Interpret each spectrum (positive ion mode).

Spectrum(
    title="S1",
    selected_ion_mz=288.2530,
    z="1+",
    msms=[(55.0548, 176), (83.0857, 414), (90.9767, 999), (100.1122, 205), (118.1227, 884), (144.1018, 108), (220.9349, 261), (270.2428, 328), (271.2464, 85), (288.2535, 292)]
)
Ion C16H34NO3+, likely [M+H]+ of C16H33NO3; structure open. Likely class: Fatty Acyls. Confidence 0.98. RT 268 s.
Structure candidates for C16H33NO3 [M+H]+, most likely first: CCCCCCCC(O)CC(=O)NC(CO)CCCC (in silico): 7% | CCCCCCCC(O)CC(=O)NCCCCCCO (in silico): 4% | something else: 89%
Assigned peaks: 55.0548 = C4H7+ | 83.0857 = C6H11+ | 100.1122 = C6H14N+ (C10H20O3 lost) | 118.1227 = C6H16NO+ (C10H18O2 lost) | 144.1018 = C7H14NO2+ (C9H20O lost) | 270.2428 = C16H32NO2+ (H2O lost) | 288.2535 = C16H34NO3+ (precursor)

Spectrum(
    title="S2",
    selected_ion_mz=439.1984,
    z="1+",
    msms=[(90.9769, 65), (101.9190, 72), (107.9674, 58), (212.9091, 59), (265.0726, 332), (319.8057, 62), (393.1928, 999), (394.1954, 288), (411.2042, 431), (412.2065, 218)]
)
Losses from the precursor: CO to 411.2042, CH2O2 to 393.1928. Formula: undetermined. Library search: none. RT 267 s.

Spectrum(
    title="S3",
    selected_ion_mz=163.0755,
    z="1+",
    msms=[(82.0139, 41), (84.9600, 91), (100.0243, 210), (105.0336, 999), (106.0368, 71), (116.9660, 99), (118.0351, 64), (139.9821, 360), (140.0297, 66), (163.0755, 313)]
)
Composition C10H11O2+; not identified further. A better scan would help confirm this. Confidence 0.92. RT 244 s.
Structure candidates, most likely first: 3-hydroxypropyl benzoate, O=C(OCCCO)c1ccccc1 as [M+H-H2O]+: 4% | Benzoylacetone, CC(=O)CC(=O)c1ccccc1 as [M+H]+: 4% | Allyl benzoate, C=CCOC(=O)c1ccccc1 as [M+H]+: 3% | something else: 89%
Assigned peaks: 105.0336 = C7H5O+ (C3H6O lost) | 163.0755 = C10H11O2+ (precursor)

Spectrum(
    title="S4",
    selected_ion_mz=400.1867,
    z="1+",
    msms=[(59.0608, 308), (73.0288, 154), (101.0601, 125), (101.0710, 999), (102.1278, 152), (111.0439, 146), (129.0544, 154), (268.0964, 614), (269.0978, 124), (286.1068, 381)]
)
By mass alone: 102.1278 C6H16N+, 101.0710 C4H9N2O+, 73.0288 C3H5O2+, 59.0608 C2H7N2+. Ranked ion formulas (unconfirmed): C21H26N3O5+ (88% of fragment height). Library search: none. RT 260 s.

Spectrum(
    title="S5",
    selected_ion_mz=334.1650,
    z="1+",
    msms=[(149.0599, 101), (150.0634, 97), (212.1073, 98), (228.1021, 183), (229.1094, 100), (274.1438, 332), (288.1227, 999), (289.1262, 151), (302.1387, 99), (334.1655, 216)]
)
Ion C18H24NO5+, likely [M+H]+ of C18H23NO5; structure open. Confidence 0.88. RT 255 s.
Assigned peaks: 149.0599 = C9H9O2+ (C9H15NO3 lost) | 212.1073 = C14H14NO+ (C4H10O4 lost) | 228.1021 = C14H14NO2+ (C4H10O3 lost) | 229.1094 = C14H15NO2+• | 274.1438 = C16H20NO3+ (C2H4O2 lost) | 288.1227 = C16H18NO4+ (C2H6O lost) | 302.1387 = C17H20NO4+ (CH4O lost) | 334.1655 = C18H24NO5+ (precursor)

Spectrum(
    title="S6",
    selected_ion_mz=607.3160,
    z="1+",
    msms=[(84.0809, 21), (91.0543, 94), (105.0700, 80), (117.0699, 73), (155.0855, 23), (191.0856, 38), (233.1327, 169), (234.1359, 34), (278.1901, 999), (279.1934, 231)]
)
Best ion formula, uncertain: C33H43N4O7+. A better scan would help confirm this. Confidence 0.75. RT 223 s.
Assigned peaks: 91.0543 = C7H7+ | 105.0700 = C8H9+ | 117.0699 = C9H9+ | 233.1327 = C18H17+ | 278.1901 = C20H24N+

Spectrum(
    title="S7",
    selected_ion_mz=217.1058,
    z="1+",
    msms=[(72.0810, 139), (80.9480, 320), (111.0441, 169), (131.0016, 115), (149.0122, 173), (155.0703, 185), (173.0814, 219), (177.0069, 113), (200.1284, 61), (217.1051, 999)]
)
By mass alone: 72.0810 C4H10N+. Formula: undetermined. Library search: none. RT 255 s.

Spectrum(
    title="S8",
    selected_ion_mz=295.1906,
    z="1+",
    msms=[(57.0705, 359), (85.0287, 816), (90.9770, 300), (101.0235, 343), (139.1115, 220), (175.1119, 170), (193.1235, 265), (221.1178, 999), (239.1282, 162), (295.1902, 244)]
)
Ion C17H27O4+, likely [M+H]+ of C17H26O4; structure open. Confidence 0.85. RT 289 s.
Assigned peaks: 57.0705 = C4H9+ | 85.0287 = C4H5O2+ | 101.0235 = C4H5O3+ (C13H22O lost) | 139.1115 = C9H15O+ (C8H12O3 lost) | 175.1119 = C12H15O+ (C5H12O3 lost) | 193.1235 = C12H17O2+ (C5H10O2 lost) | 221.1178 = C13H17O3+ (C4H10O lost) | 239.1282 = C13H19O4+ (C4H8 lost) | 295.1902 = C17H27O4+ (precursor)

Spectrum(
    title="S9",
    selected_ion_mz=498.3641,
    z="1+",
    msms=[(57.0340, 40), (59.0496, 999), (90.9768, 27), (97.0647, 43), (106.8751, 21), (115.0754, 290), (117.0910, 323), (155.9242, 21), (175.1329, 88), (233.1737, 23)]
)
Ion C24H52NO9+, likely [M+NH4]+ of C24H48O9; structure open. Likely class: Organooxygen compounds. Confidence 0.88. RT 247 s.
Assigned peaks: 57.0340 = C3H5O+ | 59.0496 = C3H7O+ | 97.0647 = C6H9O+ | 115.0754 = C6H11O2+ | 117.0910 = C6H13O2+ | 175.1329 = C9H19O3+

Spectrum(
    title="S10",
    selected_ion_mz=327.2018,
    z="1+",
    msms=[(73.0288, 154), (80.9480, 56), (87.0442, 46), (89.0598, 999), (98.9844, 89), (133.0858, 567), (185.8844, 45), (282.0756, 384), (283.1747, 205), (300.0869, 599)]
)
[M+H]+ of C14H30O8, probably heptaethylene glycol, OCCOCCOCCOCCOCCOCCOCCO. Confidence 0.79. RT 234 s.
Structure candidates for C14H30O8 [M+H]+, most likely first: heptaethylene glycol, OCCOCCOCCOCCOCCOCCOCCO: 79% | something else: 21%
Assigned peaks: 73.0288 = C3H5O2+ | 87.0442 = C4H7O2+ | 89.0598 = C4H9O2+ (*CCOCCO) | 133.0858 = C6H13O3+ (*CCOCCOCCO) | 283.1747 = C12H27O7+ (C2H4O lost)

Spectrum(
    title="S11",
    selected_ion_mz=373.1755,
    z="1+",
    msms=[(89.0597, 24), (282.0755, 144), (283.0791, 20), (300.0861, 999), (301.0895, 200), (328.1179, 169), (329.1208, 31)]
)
Best ion formula, uncertain: C20H25N2O5+. This ion alone may not settle the call. Confidence 0.55. RT 229 s.
Assigned peaks: 300.0861 = C16H14NO5+ (C4H11N lost) | 328.1179 = C18H18NO5+ (C2H7N lost)

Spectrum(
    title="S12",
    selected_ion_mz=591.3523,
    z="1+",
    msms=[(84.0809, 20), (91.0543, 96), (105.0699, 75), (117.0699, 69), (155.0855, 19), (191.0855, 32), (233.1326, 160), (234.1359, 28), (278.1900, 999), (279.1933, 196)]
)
By mass alone: 117.0699 C9H9+, 105.0699 C8H9+, 91.0543 C7H7+. Formula: undetermined. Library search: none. RT 224 s.

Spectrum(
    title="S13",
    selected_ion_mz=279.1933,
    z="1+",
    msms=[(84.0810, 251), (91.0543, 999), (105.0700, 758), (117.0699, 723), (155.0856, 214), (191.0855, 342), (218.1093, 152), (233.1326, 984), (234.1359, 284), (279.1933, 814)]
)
By mass alone: 84.0810 C5H10N+. Formula: undetermined. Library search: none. RT 233 s.

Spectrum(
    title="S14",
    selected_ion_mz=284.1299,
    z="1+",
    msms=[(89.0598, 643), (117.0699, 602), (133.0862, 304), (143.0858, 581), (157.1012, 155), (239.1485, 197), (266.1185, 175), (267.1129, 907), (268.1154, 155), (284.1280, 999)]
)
Losses from the precursor: H2O to 266.1185. By mass alone: 157.1012 C12H13+, 143.0858 C11H11+, 117.0699 C9H9+, 89.0598 C4H9O2+. Formula: undetermined. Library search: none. RT 269 s.

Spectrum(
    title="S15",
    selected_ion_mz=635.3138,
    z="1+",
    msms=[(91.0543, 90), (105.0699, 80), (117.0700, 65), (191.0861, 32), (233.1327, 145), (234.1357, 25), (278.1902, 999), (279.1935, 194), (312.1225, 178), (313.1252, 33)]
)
By mass alone: 117.0700 C9H9+, 105.0699 C8H9+, 91.0543 C7H7+. Formula: undetermined. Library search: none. RT 227 s.

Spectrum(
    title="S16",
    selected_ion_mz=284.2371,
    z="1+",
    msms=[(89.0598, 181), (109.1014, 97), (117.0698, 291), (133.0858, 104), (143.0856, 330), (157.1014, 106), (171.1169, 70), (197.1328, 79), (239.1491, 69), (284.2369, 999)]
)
Ion C20H30N+, likely [M+H]+ of C20H29N; structure open. Confidence 0.87. RT 264 s.
Structure candidates for C20H29N [M+H]+, most likely first: CN(C)CCC=C1c2ccccc2CCC2CCCCC12: 28% | something else: 72%
Assigned peaks: 109.1014 = C8H13+ (C12H17N lost) | 117.0698 = C9H9+ (C11H21N lost) | 143.0856 = C11H11+ (C9H19N lost) | 157.1014 = C12H13+ (C8H17N lost) | 171.1169 = C13H15+ (C7H15N lost) | 197.1328 = C15H17+ (C5H13N lost) | 284.2369 = C20H30N+ (precursor)

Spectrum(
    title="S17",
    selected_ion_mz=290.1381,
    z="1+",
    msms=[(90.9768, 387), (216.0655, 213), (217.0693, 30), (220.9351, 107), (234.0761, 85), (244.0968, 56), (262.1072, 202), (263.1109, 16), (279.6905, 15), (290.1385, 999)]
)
Ion C16H20NO4+, likely [M+H]+ of C16H19NO4; structure open. Confidence 0.85. RT 252 s.
Assigned peaks: 216.0655 = C12H10NO3+ (C4H10O lost) | 234.0761 = C12H12NO4+ (C4H8 lost) | 244.0968 = C14H14NO3+ (C2H6O lost) | 262.1072 = C14H16NO4+ (C2H4 lost) | 290.1385 = C16H20NO4+ (precursor)

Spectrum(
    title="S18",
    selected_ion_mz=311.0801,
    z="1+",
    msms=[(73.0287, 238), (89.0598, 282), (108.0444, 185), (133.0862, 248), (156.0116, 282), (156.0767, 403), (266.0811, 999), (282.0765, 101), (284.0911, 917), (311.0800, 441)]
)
Composition C12H15N4O4S+; not identified further. RT 232 s.

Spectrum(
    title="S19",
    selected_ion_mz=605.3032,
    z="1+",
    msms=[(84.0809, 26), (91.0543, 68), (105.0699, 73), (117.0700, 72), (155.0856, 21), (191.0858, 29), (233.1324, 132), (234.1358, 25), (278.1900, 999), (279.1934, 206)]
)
By mass alone: 117.0700 C9H9+, 105.0699 C8H9+, 91.0543 C7H7+. Formula: undetermined. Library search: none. RT 228 s.

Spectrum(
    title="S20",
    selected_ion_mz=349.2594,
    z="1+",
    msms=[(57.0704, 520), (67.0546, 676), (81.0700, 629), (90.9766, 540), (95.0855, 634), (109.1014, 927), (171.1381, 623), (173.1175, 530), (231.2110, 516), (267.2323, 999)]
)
Best ion formula, uncertain: C18H37O6+. This ion alone may not settle the call. Confidence 0.66. RT 234 s.
Assigned peaks: 57.0704 = C4H9+ | 67.0546 = C5H7+ | 81.0700 = C6H9+ | 95.0855 = C7H11+ | 109.1014 = C8H13+ | 171.1381 = C10H19O2+ (C8H18O4 lost) | 173.1175 = C9H17O3+ (C9H20O3 lost) | 231.2110 = C17H27+ (CH10O6 lost) | 267.2323 = C17H31O2+ (CH6O4 lost)

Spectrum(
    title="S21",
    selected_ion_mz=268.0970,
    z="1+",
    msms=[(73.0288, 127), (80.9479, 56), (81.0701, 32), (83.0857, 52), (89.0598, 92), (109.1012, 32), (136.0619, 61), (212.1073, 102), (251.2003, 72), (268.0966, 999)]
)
Best ion formula, uncertain: C16H14NO3+. RT 254 s.

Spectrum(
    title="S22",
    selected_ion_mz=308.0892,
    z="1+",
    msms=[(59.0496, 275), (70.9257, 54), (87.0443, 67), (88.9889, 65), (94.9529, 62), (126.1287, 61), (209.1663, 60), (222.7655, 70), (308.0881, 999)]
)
Composition C16H15NNaO4+; not identified further. This ion alone may not settle the call. RT 255 s.

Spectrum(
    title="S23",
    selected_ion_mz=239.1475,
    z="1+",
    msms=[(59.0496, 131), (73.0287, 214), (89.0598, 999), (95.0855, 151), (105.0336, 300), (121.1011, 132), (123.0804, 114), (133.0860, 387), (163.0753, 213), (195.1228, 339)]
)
Tentatively pentaethylene glycol, OCCOCCOCCOCCOCCO or a related isomer (C10H22O6, [M+H]+). A better scan would help confirm this. Confidence 0.54. RT 253 s.
Structure candidates for C10H22O6 [M+H]+, most likely first: pentaethylene glycol, OCCOCCOCCOCCOCCO: 47% | something else: 53%
Assigned peaks: 59.0496 = C3H7O+ (C7H16O5 lost) | 73.0287 = C3H5O2+ (C7H18O4 lost) | 89.0598 = C4H9O2+ (C6H14O4 lost) | 95.0855 = C7H11+ (C3H12O6 lost) | 105.0336 = C7H5O+ (C3H18O5 lost) | 121.1011 = C9H13+ (CH10O6 lost) | 123.0804 = C8H11O+ (C2H12O5 lost) | 133.0860 = C6H13O3+ (C4H10O3 lost) | 195.1228 = C8H19O5+ (C2H4O lost)

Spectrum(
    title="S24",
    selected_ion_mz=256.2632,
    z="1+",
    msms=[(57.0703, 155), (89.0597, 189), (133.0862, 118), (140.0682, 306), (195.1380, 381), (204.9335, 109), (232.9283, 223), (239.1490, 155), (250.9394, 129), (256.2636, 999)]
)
Best ion formula, uncertain: C16H34NO+. A better scan would help confirm this. Much of the strong signal is not assigned to this ion. RT 256 s.

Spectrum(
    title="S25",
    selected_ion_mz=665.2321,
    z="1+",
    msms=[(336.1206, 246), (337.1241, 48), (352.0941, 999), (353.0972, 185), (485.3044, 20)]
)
Ranked ion formulas (unconfirmed): C32H38N2NaO12+ (94% of fragment height); C28H41O18+ (94% of fragment height). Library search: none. RT 282 s.

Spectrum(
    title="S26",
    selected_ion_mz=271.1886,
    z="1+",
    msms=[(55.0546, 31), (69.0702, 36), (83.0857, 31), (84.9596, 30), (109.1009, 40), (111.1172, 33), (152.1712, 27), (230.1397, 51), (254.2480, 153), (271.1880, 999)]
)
By mass alone: 109.1009 C8H13+, 83.0857 C6H11+, 69.0702 C5H9+, 55.0546 C4H7+. Formula: undetermined. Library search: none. RT 245 s.

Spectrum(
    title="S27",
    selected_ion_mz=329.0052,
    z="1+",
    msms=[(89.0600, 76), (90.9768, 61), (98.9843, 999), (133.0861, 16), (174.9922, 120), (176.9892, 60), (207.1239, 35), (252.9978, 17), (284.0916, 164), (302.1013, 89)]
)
Reads as inorganic or metal-containing ion. Confidence 0.80. RT 278 s.

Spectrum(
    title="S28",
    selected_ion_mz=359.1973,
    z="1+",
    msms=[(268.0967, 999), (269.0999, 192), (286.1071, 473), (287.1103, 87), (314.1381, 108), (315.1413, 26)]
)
Best ion formula, uncertain: C20H27N2O4+. Much of the strong signal is not assigned to this ion. RT 281 s.

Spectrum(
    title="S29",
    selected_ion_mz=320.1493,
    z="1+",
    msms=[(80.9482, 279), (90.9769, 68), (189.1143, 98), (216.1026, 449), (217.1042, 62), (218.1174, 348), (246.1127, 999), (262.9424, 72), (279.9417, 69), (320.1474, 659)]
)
Ranked ion formulas (unconfirmed): C17H22NO5+ (57% of fragment height). If right, neutral C17H21NO5, [M+H]+. Assuming C17H22NO5+: assigned ions: 246.1127 C14H16NO3+, 218.1174 C13H16NO2+, 216.1026 C13H14NO2+. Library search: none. RT 278 s.

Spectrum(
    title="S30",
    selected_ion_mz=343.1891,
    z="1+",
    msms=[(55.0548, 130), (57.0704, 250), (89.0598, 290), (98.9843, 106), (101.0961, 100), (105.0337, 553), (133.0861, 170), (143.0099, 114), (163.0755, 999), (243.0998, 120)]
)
By mass alone: 89.0598 C4H9O2+, 57.0704 C4H9+, 55.0548 C4H7+. Ranked ion formulas (unconfirmed): C14H32O7P+ (85% of fragment height). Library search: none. RT 248 s.

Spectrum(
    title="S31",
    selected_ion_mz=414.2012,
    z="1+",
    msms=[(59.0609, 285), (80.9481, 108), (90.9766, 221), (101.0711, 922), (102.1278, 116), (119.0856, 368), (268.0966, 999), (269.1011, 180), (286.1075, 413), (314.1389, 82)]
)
By mass alone: 119.0856 C9H11+, 102.1278 C6H16N+, 101.0711 C4H9N2O+, 59.0609 C2H7N2+. Ranked ion formulas (unconfirmed): C22H28N3O5+ (69% of fragment height). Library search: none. RT 288 s.

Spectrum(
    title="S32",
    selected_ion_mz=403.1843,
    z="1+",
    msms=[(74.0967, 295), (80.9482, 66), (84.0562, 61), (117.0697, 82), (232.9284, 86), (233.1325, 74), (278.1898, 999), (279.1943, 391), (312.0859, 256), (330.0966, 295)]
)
By mass alone: 117.0697 C9H9+, 74.0967 C4H12N+. Ranked ion formulas (unconfirmed): C21H27N2O6+ (79% of fragment height). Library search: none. RT 222 s.

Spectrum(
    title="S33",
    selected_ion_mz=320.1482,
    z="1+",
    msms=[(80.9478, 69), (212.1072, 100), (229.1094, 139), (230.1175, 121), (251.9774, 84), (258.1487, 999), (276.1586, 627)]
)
Best ion formula, uncertain: C17H22NO5+. Confidence 0.76. RT 244 s.
Assigned peaks: 212.1072 = C14H14NO+ (C3H8O4 lost) | 229.1094 = C14H15NO2+• | 230.1175 = C14H16NO2+ (C3H6O3 lost) | 258.1487 = C16H20NO2+ (CH2O3 lost) | 276.1586 = C16H22NO3+ (CO2 lost)

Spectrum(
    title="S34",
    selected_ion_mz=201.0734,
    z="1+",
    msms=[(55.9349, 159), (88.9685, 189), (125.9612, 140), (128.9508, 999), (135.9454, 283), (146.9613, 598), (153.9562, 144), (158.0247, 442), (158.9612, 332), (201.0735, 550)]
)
Reads as inorganic or metal-containing ion. Confidence 0.80. RT 246 s.

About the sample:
Organism: Mus musculus
Acquired on: Q Exactive
Preparation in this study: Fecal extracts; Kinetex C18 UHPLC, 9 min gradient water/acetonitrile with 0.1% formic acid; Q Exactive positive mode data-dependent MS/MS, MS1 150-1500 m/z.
Run type: standard
Method: C18 UHPLC, Q Exactive, positive mode
Material: feces
Strain: C57BL/6N
Data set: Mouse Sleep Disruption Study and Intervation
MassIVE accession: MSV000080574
